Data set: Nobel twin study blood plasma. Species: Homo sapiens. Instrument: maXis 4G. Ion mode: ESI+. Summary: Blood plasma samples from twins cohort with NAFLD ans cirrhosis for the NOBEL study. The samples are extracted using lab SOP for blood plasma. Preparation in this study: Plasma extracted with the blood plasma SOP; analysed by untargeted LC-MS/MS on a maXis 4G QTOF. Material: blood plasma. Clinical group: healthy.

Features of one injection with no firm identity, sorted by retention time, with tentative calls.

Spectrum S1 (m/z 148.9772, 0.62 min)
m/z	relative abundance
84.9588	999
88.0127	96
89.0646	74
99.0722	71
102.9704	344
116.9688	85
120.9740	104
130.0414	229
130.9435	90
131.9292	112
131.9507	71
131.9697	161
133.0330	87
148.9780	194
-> Likely inorganic or metal-containing ion.

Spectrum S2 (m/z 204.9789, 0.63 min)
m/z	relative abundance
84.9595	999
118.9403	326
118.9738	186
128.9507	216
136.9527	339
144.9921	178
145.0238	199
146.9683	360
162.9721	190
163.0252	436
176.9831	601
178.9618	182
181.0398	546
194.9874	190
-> Likely inorganic or metal-containing ion.

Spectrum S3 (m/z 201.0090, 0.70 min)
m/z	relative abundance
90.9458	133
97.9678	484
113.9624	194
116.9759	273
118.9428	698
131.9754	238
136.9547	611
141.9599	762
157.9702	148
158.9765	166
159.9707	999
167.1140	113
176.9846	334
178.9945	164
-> Likely inorganic or metal-containing ion.

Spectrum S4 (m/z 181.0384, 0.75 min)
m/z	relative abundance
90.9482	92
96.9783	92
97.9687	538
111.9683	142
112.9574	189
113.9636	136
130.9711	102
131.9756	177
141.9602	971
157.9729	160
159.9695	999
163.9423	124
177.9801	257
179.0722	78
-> Likely inorganic or metal-containing ion.

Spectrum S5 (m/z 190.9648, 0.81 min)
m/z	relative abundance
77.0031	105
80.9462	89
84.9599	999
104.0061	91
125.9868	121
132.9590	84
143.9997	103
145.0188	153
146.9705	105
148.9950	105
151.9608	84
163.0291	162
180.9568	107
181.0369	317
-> Likely inorganic or metal-containing ion.

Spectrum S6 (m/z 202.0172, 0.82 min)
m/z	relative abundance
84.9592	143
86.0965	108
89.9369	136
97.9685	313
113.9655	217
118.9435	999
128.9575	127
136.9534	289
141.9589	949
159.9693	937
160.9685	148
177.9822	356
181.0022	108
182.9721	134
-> Likely inorganic or metal-containing ion.

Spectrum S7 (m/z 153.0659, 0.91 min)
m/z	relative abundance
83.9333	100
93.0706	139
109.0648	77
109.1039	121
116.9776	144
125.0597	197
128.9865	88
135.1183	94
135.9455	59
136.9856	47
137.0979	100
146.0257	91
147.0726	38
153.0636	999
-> Unknown.

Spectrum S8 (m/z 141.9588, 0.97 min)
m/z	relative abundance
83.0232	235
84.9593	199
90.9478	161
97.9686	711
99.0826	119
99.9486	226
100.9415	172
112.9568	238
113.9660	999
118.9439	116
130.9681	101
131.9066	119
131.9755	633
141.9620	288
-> Likely inorganic or metal-containing ion.

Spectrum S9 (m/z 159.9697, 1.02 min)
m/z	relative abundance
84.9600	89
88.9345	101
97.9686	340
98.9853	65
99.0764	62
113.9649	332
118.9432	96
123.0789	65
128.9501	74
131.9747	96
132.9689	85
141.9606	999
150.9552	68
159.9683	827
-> Likely inorganic or metal-containing ion.

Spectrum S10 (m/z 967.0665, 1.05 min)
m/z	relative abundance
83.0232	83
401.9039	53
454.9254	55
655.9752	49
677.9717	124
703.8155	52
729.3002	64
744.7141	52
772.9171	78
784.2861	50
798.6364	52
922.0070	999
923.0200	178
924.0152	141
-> Precursor loses C2H7N to 922.0070.

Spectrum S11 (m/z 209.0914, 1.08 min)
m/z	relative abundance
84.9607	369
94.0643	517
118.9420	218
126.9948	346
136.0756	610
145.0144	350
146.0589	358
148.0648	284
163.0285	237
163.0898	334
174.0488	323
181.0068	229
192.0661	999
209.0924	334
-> Ion formula C10H13N2O3+; adduct and structure open. Much of the strong signal is not assigned to this ion.

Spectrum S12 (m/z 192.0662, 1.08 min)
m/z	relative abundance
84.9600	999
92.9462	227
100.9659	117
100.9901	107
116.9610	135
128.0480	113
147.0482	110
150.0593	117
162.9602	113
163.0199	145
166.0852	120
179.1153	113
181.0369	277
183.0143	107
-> Ion formula C10H10NO3+; adduct and structure open. A better scan would help confirm this. Much of the strong signal is not assigned to this ion.

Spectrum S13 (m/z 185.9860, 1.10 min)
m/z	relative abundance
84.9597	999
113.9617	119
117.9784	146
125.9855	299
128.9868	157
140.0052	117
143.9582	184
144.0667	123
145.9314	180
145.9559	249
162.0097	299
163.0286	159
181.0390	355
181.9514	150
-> Likely inorganic or metal-containing ion.

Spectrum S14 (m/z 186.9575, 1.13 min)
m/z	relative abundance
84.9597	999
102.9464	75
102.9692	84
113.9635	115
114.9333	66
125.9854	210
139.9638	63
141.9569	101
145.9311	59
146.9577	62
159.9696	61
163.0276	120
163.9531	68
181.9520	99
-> Likely inorganic or metal-containing ion.

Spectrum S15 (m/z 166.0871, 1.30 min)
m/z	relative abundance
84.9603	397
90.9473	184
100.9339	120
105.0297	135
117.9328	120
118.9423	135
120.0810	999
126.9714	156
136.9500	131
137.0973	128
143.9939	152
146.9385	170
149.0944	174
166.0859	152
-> Ion formula probably C9H12NO2+. A better scan would help confirm this. Much of the strong signal is not assigned to this ion.

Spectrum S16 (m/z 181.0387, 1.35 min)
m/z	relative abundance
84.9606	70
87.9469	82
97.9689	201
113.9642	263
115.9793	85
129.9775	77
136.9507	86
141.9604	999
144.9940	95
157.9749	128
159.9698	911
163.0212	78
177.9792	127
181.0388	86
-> Likely inorganic or metal-containing ion.

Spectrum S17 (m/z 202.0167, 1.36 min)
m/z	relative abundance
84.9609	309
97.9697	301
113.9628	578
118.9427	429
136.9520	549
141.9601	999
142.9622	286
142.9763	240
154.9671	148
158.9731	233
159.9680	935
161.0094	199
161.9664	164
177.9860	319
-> Likely inorganic or metal-containing ion.

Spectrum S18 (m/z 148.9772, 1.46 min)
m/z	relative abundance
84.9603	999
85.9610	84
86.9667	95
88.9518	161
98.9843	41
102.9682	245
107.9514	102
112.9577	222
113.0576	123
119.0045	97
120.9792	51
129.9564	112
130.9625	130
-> Likely inorganic or metal-containing ion.

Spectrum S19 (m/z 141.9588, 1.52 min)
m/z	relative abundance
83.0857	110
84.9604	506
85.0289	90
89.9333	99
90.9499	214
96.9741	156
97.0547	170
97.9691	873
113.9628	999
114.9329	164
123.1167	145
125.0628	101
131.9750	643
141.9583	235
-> Likely inorganic or metal-containing ion.

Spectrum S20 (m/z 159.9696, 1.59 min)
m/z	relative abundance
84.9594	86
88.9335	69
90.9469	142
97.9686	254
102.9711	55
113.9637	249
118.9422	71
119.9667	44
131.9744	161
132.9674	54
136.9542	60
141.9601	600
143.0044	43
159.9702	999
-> Likely inorganic or metal-containing ion.

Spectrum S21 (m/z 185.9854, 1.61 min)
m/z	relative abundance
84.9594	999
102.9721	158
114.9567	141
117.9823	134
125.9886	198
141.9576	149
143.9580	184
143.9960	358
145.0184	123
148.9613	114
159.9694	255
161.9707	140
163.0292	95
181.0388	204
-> Likely inorganic or metal-containing ion.

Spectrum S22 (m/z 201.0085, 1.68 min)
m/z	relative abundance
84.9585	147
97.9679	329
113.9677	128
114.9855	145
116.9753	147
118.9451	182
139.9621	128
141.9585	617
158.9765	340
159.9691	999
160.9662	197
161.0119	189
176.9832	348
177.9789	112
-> Likely inorganic or metal-containing ion.

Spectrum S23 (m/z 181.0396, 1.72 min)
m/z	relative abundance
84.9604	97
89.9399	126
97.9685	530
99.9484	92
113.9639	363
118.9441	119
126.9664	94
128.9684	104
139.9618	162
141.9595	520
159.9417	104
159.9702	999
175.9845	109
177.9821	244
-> Likely inorganic or metal-containing ion.

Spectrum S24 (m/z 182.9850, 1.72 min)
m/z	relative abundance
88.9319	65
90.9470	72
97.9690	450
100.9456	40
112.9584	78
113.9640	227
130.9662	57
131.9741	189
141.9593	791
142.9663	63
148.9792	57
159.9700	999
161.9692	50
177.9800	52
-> Likely inorganic or metal-containing ion.

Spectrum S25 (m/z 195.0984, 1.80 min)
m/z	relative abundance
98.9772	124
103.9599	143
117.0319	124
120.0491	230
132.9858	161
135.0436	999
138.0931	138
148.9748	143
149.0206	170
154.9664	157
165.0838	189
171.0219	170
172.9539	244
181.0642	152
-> Ion formula probably C9H16NaO3+. A better scan would help confirm this. Much of the strong signal is not assigned to this ion.

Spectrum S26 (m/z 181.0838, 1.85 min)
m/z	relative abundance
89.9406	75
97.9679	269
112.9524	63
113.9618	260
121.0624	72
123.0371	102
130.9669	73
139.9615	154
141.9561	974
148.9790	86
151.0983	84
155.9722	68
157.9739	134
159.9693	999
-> Likely inorganic or metal-containing ion.

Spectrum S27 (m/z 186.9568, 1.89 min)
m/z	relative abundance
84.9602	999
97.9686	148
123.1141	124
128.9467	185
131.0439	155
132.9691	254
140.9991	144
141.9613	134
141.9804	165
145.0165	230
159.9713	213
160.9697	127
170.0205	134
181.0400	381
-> Likely inorganic or metal-containing ion.

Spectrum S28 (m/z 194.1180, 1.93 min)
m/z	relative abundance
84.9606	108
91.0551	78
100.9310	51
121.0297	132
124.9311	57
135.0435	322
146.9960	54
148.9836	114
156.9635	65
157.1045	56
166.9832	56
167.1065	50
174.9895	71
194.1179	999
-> Ion formula probably C11H16NO2+.

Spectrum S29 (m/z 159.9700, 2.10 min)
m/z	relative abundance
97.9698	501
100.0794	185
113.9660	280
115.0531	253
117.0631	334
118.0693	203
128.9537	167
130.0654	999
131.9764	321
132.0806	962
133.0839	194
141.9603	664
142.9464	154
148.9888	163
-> Ion formula probably C4H2NO4S+. A better scan would help confirm this.
